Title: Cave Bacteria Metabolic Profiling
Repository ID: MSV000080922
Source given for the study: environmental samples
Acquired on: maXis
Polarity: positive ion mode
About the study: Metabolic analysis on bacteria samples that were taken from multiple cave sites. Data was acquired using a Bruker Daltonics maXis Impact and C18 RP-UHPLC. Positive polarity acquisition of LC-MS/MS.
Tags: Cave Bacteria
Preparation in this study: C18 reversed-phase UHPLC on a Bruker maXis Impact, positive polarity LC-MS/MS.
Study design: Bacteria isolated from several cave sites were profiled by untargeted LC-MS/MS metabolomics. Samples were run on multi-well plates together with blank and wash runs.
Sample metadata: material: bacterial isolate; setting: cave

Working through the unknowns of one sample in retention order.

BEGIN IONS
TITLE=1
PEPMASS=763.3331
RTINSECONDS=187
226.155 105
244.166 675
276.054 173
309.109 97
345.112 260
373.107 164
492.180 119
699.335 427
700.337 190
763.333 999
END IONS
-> Tentative composition C35H51N6O11S+. (p = 0.59).
Fragment ions: 763.333 C35H51N6O11S+ (precursor) | 244.166 C11H22N3O3+ | 226.155 C11H20N3O2+

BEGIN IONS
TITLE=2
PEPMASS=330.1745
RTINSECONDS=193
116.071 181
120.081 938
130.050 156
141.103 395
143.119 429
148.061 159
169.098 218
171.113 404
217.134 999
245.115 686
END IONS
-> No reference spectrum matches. No formula scored well. Low-mass fragments fit 116.071 C5H10NO2+.

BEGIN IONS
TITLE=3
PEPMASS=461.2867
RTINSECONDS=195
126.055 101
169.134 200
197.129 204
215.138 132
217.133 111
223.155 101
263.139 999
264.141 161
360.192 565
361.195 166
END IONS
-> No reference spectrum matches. Tentative formulas, best first: C22H41N2O8+, score 0.10.

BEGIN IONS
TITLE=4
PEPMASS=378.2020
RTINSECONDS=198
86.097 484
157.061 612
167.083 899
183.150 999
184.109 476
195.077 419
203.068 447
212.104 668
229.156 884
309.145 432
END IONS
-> Likely magnesium adduct ion: MgC18H30N2O5+. (p = 0.60)

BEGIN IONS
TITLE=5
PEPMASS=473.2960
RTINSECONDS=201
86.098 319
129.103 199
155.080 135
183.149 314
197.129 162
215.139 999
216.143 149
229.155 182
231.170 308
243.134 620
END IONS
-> C22H41N4O7+; most likely C22H40N4O7 as [M+H]+. No structure assigned. (p = 0.86).
Fragment ions: 243.134 C11H19N2O4+ | 231.170 C11H23N2O3+ | 229.155 C11H21N2O3+ | 215.139 C10H19N2O3+ | 197.129 C10H17N2O2+ | 183.149 C10H19N2O+ | 129.103 C6H13N2O+ | 86.098 C5H12N+

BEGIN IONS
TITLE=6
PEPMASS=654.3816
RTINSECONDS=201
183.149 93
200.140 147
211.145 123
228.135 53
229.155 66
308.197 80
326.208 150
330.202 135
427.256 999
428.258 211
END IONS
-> [M+H]+ of C30H51N7O9; a weak lead is CCC(C)C(NC(=O)C(N)CC(N)=O)C(=O)N1CCCC1C(=O)N1CCCC1C(=O)NC(CC(C)C)C(=O)NC(C(=O)O)C(C)O or something close to it. Class: Polypeptides. (p = 0.52).
Fragment ions: 229.155 C11H21N2O3+ | 228.135 C10H18N3O3+ | 211.145 C11H19N2O2+ | 200.140 C9H18N3O2+ | 183.149 C10H19N2O+
Structure candidates for C30H51N7O9 [M+H]+, most likely first: CCC(C)C(NC(=O)C(N)CC(N)=O)C(=O)N1CCCC1C(=O)N1CCCC1C(=O)NC(CC(C)C)C(=O)NC(C(=O)O)C(C)O: 37% | CC(C)CC(NC(=O)C1CCCN1C(=O)C1CCCN1C(=O)C(CC(C)C)NC(=O)C(N)CC(N)=O)C(=O)NC(C(=O)O)C(C)O: 6% | something else: 57%

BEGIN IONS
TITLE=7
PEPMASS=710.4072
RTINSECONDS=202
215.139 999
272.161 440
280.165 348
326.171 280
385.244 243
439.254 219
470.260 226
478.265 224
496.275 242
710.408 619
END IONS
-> [M+H]+ of C33H55N7O10; a weak lead is CC(C)CC(NC(=O)C(NC(=O)C1CCCN1C(=O)C(N)CCC(=O)O)C(C)C)C(=O)NCC(=O)N1CCCC1C(=O)NC(C(=O)O)C(C)C or something close to it. Class: Polypeptides. (p = 0.65).
Fragment ions: 710.408 C33H56N7O10+ (precursor) | 280.165 C14H22N3O3+ | 215.139 C10H19N2O3+
Structure candidates for C33H55N7O10 [M+H]+, most likely first: CC(C)CC(NC(=O)C(NC(=O)C1CCCN1C(=O)C(N)CCC(=O)O)C(C)C)C(=O)NCC(=O)N1CCCC1C(=O)NC(C(=O)O)C(C)C: 65% | something else: 35%

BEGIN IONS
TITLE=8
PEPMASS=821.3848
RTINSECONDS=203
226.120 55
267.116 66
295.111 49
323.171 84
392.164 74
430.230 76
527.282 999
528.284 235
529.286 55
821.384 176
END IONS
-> C37H57N8O11S+; most likely C37H56N8O11S as [M+H]+. No structure assigned. (p = 0.77).
Structure candidates for C37H56N8O11S [M+H]+, most likely first: CC(C)C(NC(=O)C(CO)NC(=O)C(CCC(N)=O)NC(=O)C1CCCN1C(=O)C1CCCN1C(=O)C(Cc1ccccc1)NC(=O)C(N)CCS(C)=O)C(=O)O (in silico): 14% | something else: 86%

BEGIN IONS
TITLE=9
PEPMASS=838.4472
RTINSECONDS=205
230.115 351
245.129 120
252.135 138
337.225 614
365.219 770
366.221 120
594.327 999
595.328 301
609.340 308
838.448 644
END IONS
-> [M+H]+ of C41H59N9O10; a weak lead is CCC(C)C(NC(=O)C1CCCN1C(=O)CNC(=O)C1CCCN1C(=O)C(Cc1ccccc1)NC(=O)C1CCCN1)C(=O)N1CCCC1C(=O)NC(CC(N)=O)C(=O)O or something close to it. Class: Peptidomimetics. (p = 0.52).
Structure candidates for C41H59N9O10 [M+H]+, most likely first: CCC(C)C(NC(=O)C1CCCN1C(=O)CNC(=O)C1CCCN1C(=O)C(Cc1ccccc1)NC(=O)C1CCCN1)C(=O)N1CCCC1C(=O)NC(CC(N)=O)C(=O)O: 52% | CC(C)CC(NC(=O)C1CCCN1C(=O)CNC(=O)C1CCCN1C(=O)C(Cc1ccccc1)NC(=O)C1CCCN1)C(=O)N1CCCC1C(=O)NC(CC(N)=O)C(=O)O (in silico): 5% | something else: 43%

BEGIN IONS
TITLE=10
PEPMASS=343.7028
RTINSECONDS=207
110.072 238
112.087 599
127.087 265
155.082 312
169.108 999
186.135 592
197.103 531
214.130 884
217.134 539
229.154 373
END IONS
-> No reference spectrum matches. No formula scored well.

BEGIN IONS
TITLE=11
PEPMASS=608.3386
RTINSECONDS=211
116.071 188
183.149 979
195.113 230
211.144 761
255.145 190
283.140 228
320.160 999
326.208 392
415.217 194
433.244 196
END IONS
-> C28H46N7O8+; most likely C28H45N7O8 as [M+H]+. No structure assigned. (p = 0.85).
Fragment ions: 211.144 C11H19N2O2+ | 195.113 C10H15N2O2+ | 183.149 C10H19N2O+ | 116.071 C5H10NO2+

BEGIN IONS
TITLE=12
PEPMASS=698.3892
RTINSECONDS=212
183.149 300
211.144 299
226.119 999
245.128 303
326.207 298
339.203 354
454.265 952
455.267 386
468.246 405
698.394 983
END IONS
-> C35H52N7O8+; most likely C35H51N7O8 as [M+H]+. No structure assigned. Class: Polypeptides. A better scan would help confirm this. (p = 0.87).
Fragment ions: 698.394 C35H52N7O8+ (precursor) | 245.128 C14H17N2O2+ | 226.119 C10H16N3O3+ | 211.144 C11H19N2O2+ | 183.149 C10H19N2O+

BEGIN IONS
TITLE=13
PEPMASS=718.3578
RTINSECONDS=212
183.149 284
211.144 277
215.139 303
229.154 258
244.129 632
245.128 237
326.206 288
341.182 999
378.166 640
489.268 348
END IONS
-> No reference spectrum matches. No formula scored well.

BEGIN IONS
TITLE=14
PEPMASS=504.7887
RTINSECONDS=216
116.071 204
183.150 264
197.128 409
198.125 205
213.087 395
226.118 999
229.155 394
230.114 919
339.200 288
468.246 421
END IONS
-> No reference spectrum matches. No formula scored well. Low-mass fragments fit 116.071 C5H10NO2+.

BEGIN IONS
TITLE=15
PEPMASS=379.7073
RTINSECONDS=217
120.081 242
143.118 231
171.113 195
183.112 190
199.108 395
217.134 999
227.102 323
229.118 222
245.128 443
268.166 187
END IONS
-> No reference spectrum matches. No formula scored well.

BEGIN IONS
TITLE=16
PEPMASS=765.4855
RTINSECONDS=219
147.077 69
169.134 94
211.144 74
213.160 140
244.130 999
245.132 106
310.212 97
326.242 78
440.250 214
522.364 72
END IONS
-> C37H65N8O9+; most likely C37H64N8O9 as [M+H]+. No structure assigned. (p = 0.75).
Fragment ions: 213.160 C11H21N2O2+ | 211.144 C11H19N2O2+ | 169.134 C9H17N2O+ | 147.077 C5H11N2O3+

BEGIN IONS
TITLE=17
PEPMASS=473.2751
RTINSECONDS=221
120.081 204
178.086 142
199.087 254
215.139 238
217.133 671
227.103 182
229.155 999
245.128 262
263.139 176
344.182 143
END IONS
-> C25H37N4O5+; most likely C25H36N4O5 as [M+H]+. No structure assigned. Class: Polypeptides. A better scan would help confirm this. (p = 0.91).
Fragment ions: 263.139 C14H19N2O3+ | 245.128 C14H17N2O2+ | 229.155 C11H21N2O3+ | 227.103 C10H15N2O4+ | 217.133 C13H17N2O+ | 215.139 C10H19N2O3+ | 199.087 C12H11N2O+ | 178.086 C10H12NO2+ | 120.081 C8H10N+
Structure candidates for C25H36N4O5 [M+H]+, most likely first: CCC(C)C(NC(=O)C1CCCN1C(=O)C(Cc1ccccc1)NC(=O)C1CCCN1)C(=O)O (in silico): 17% | CC(C)CC(NC(=O)C1CCCN1C(=O)C(Cc1ccccc1)NC(=O)C1CCCN1)C(=O)O (in silico): 3% | something else: 80%

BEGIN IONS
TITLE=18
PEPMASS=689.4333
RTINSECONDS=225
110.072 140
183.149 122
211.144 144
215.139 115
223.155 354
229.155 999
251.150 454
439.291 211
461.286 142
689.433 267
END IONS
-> [M+H]+ of C34H56N8O7; a weak lead is CC(C)CC(NC(=O)C1CCCN1C(=O)C(CC(C)C)NC(=O)C1CCCN1C(=O)C(CC(C)C)NC(=O)C(N)Cc1cnc[nH]1)C(=O)O or something close to it. (p = 0.51).
Fragment ions: 689.433 C34H57N8O7+ (precursor) | 229.155 C11H21N2O3+ | 215.139 C10H19N2O3+ | 183.149 C10H19N2O+ | 110.072 C5H8N3+
Structure candidates for C34H56N8O7 [M+H]+, most likely first: CC(C)CC(NC(=O)C1CCCN1C(=O)C(CC(C)C)NC(=O)C1CCCN1C(=O)C(CC(C)C)NC(=O)C(N)Cc1cnc[nH]1)C(=O)O: 31% | CC(C)CC(N)C(=O)NC(Cc1cnc[nH]1)C(=O)NC(CC(C)C)C(=O)N1CCCC1C(=O)NC(CC(C)C)C(=O)N1CCCC1C(=O)O: 4% | something else: 65%

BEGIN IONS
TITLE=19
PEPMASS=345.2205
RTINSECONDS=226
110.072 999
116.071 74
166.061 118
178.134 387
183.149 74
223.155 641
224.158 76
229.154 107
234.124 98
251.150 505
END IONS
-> Likely magnesium adduct ion: MgC13H34N2O5Na+. (p = 0.51)

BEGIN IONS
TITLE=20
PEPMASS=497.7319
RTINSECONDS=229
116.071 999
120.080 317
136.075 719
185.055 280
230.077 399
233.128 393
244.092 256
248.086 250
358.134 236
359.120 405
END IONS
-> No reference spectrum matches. No formula scored well. Low-mass fragments fit 116.071 C5H10NO2+.

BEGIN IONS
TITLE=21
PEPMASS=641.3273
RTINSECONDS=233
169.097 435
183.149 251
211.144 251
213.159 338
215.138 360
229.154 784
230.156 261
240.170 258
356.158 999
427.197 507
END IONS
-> C32H45N6O8+; most likely C32H44N6O8 as [M+H]+. No structure assigned. (p = 0.81).
Fragment ions: 229.154 C11H21N2O3+ | 215.138 C10H19N2O3+ | 213.159 C11H21N2O2+ | 211.144 C11H19N2O2+ | 183.149 C10H19N2O+ | 169.097 C8H13N2O2+
Structure candidates for C32H44N6O8 [M+H]+, most likely first: CC(NC(=O)C1CCCN1C(=O)C(Cc1ccccc1)NC(=O)C1CCC(=O)N1)C(=O)NC(C(=O)N1CCCC1C(=O)O)C(C)C (in silico): 10% | something else: 90%

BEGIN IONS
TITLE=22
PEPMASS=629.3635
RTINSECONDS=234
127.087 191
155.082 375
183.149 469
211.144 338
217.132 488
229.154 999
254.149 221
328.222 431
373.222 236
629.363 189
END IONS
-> [M+H]+ of C32H48N6O7; a weak lead is CCC(C)C(NC(=O)C1CCCN1C(=O)C(Cc1ccccc1)NC(=O)C1CCCN1C(=O)CN)C(=O)NC(C(=O)O)C(C)C or something close to it. Class: Polypeptides. (p = 0.51).
Fragment ions: 629.363 C32H49N6O7+ (precursor) | 229.154 C11H21N2O3+ | 217.132 C13H17N2O+ | 211.144 C11H19N2O2+ | 183.149 C10H19N2O+ | 155.082 C7H11N2O2+ | 127.087 C6H11N2O+
Structure candidates for C32H48N6O7 [M+H]+, most likely first: CCC(C)C(NC(=O)C1CCCN1C(=O)C(Cc1ccccc1)NC(=O)C1CCCN1C(=O)CN)C(=O)NC(C(=O)O)C(C)C: 33% | CC(C)CC(NC(=O)C1CCCN1C(=O)C(Cc1ccccc1)NC(=O)C1CCCN1C(=O)CN)C(=O)NC(C(=O)O)C(C)C (in silico): 4% | something else: 63%

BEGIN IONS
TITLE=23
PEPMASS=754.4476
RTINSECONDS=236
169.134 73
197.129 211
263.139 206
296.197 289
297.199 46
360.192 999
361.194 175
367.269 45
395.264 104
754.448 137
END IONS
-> C39H60N7O8+; most likely C39H59N7O8 as [M+H]+. No structure assigned. Class: Polypeptides. (p = 0.88).
Fragment ions: 754.448 C39H60N7O8+ (precursor) | 296.197 C15H26N3O3+ | 263.139 C14H19N2O3+ | 197.129 C10H17N2O2+ | 169.134 C9H17N2O+
Structure candidates for C39H59N7O8 [M+H]+, most likely first: CC(C)C(N)C(=O)N1CCCC1C(=O)NC(C(=O)NC(C(=O)N1CCCC1C(=O)N1CCCC1C(=O)NC(Cc1ccccc1)C(=O)O)C(C)C)C(C)C (in silico): 12% | something else: 88%

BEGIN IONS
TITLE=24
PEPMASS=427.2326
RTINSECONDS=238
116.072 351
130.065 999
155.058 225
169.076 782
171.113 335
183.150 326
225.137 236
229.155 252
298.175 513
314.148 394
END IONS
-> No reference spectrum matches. Tentative formulas, best first: C23H31N4O4+, score 0.11. Low-mass fragments fit 116.072 C5H10NO2+.

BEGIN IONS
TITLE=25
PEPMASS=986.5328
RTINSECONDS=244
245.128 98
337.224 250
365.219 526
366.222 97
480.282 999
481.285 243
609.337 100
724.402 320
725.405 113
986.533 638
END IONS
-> [M+H]+ of C51H71N9O11; a weak lead is CCC(C)C(NC(=O)C1CCCN1C(=O)CNC(=O)C1CCCN1C(=O)C(Cc1ccccc1)NC(=O)C1CCCN1C(=O)C(Cc1ccc(O)cc1)NC(=O)C(N)C(C)C)C(=O)N1CCCC1C(=O)O or something close to it. Class: Carboxylic acids and derivatives. (p = 0.53).
Structure candidates for C51H71N9O11 [M+H]+, most likely first: CCC(C)C(NC(=O)C1CCCN1C(=O)CNC(=O)C1CCCN1C(=O)C(Cc1ccccc1)NC(=O)C1CCCN1C(=O)C(Cc1ccc(O)cc1)NC(=O)C(N)C(C)C)C(=O)N1CCCC1C(=O)O: 53% | CC(C)CC(NC(=O)C1CCCN1C(=O)CNC(=O)C1CCCN1C(=O)C(Cc1ccccc1)NC(=O)C1CCCN1C(=O)C(Cc1ccc(O)cc1)NC(=O)C(N)C(C)C)C(=O)N1CCCC1C(=O)O (in silico): 3% | something else: 44%

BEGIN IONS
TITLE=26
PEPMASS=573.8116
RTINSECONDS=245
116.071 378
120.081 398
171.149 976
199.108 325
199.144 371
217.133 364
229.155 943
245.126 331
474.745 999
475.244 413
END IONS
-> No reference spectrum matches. No formula scored well. Low-mass fragments fit 116.071 C5H10NO2+.

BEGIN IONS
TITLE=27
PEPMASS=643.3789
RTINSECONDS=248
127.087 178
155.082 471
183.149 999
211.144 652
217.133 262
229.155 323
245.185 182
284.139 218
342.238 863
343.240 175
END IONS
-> [M+H]+ of C33H50N6O7; a weak lead is CCC(C)C(NC(=O)C1CCCN1C(=O)C(Cc1ccccc1)NC(=O)C1CCCN1C(=O)CN)C(=O)NC(CC(C)C)C(=O)O or something close to it. Class: Polypeptides. (p = 0.51).
Fragment ions: 245.185 C12H25N2O3+ | 229.155 C11H21N2O3+ | 217.133 C13H17N2O+ | 211.144 C11H19N2O2+ | 183.149 C10H19N2O+ | 155.082 C7H11N2O2+ | 127.087 C6H11N2O+
Structure candidates for C33H50N6O7 [M+H]+, most likely first: CCC(C)C(NC(=O)C(NC(=O)C1CCCN1C(=O)C(Cc1ccccc1)NC(=O)C1CCCN1C(=O)CN)C(C)CC)C(=O)O: 9% | CCC(C)C(NC(=O)C1CCCN1C(=O)C(Cc1ccccc1)NC(=O)C1CCCN1C(=O)CN)C(=O)NC(CC(C)C)C(=O)O: 3% | something else: 88%

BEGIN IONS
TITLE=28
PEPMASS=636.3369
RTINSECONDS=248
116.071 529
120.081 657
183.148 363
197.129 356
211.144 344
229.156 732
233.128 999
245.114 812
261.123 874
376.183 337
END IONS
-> Tentative composition C34H46N5O7+. (p = 0.57).
Fragment ions: 245.114 C10H17N2O5+ | 233.128 C13H17N2O2+ | 229.156 C11H21N2O3+ | 211.144 C11H19N2O2+ | 197.129 C10H17N2O2+ | 183.148 C10H19N2O+ | 120.081 C8H10N+ | 116.071 C5H10NO2+
Structure candidates for C34H45N5O7 [M+H]+, most likely first: CCC(C)C(NC(=O)C1CCCN1C(=O)C(Cc1ccccc1)NC(=O)C1CCCN1C(=O)C(N)Cc1ccc(O)cc1)C(=O)O: 20% | CCC(C)C(NC(=O)C1CCCN1C(=O)C(N)Cc1ccc(O)cc1)C(=O)N1CCCC1C(=O)NC(Cc1ccccc1)C(=O)O: 12% | something else: 68%

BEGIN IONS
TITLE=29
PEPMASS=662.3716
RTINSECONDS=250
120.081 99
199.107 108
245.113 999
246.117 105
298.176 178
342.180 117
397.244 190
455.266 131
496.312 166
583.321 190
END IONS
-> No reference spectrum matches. No formula scored well. Low-mass fragments fit 120.081 C8H10N+.

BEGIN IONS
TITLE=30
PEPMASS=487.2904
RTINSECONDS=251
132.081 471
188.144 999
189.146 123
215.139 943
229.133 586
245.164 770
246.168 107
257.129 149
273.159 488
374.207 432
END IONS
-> C26H39N4O5+; most likely C26H38N4O5 as [M+H]+. No structure assigned. (p = 0.77).
Fragment ions: 374.207 C20H28N3O4+ | 257.129 C15H17N2O2+ | 245.164 C15H21N2O+ | 229.133 C14H17N2O+ | 215.139 C10H19N2O3+ | 188.144 C13H18N+ | 132.081 C9H10N+

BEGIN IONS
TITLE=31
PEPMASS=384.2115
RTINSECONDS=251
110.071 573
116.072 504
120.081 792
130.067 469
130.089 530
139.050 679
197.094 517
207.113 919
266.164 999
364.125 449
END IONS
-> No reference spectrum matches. No formula scored well. Low-mass fragments fit 116.072 C5H10NO2+.

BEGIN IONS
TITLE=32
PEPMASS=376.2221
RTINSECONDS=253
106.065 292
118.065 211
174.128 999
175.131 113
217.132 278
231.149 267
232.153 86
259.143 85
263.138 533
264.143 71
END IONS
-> Tentative composition C20H30N3O4+. A better scan would help confirm this. (p = 0.86).
Fragment ions: 263.138 C14H19N2O3+ | 259.143 C15H19N2O2+ | 231.149 C14H19N2O+ | 217.132 C13H17N2O+ | 174.128 C12H16N+ | 118.065 C8H8N+ | 106.065 C7H8N+

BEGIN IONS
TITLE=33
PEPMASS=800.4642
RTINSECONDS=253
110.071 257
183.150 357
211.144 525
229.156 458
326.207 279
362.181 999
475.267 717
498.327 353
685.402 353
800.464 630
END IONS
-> Tentative composition C40H62N7O10+. A better scan would help confirm this. (p = 0.74).
Fragment ions: 800.464 C40H62N7O10+ (precursor) | 229.156 C11H21N2O3+ | 211.144 C11H19N2O2+ | 183.150 C10H19N2O+ | 110.071 C5H8N3+

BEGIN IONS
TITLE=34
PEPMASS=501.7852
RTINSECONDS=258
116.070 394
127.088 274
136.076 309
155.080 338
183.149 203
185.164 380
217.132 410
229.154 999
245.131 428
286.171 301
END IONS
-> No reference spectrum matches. No formula scored well. Low-mass fragments fit 127.088 C6H11N2O+, 116.070 C5H10NO2+.
